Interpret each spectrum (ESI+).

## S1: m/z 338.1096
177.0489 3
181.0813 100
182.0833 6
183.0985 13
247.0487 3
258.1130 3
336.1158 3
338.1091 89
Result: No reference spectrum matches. Tentative formulas, best first: C11H21N3O7P+, score 0.08. RT 1.7 min.

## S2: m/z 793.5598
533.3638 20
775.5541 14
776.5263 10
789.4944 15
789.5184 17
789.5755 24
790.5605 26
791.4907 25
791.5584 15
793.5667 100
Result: Best ion formula, uncertain: C40H82NaO13+. Another ion of the same compound would help confirm this. RT 5.6 min.

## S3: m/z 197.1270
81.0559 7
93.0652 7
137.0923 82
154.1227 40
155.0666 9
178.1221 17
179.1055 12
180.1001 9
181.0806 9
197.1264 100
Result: Best ion formula, uncertain: C10H17N2O2+. Another ion of the same compound would help confirm this. RT 2.5 min.

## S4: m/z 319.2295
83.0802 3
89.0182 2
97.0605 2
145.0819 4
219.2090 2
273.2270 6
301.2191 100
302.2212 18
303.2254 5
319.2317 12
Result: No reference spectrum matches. Tentative formulas, best first: C17H35O3S+, score 0.25. Mass differences fit H2O to 301.2191. RT 4.1 min.

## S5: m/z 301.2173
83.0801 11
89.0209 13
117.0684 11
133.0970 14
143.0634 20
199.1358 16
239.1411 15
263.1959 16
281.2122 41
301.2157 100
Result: Best ion formula, uncertain: C20H29O2+. This scan alone may not settle the call. Some main peaks are unassigned, so the spectrum may be mixed. RT 4.1 min.

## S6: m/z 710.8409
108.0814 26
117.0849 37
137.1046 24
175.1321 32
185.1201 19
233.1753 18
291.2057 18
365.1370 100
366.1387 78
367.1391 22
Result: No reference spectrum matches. No confident formula. By mass alone: 108.0814 C7H10N+. RT 7.2 min.

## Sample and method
Sample origin: Homo sapiens
Instrument: maXis
Sample: clinical group: healthy; material: skin
Study: DrugMetabolism
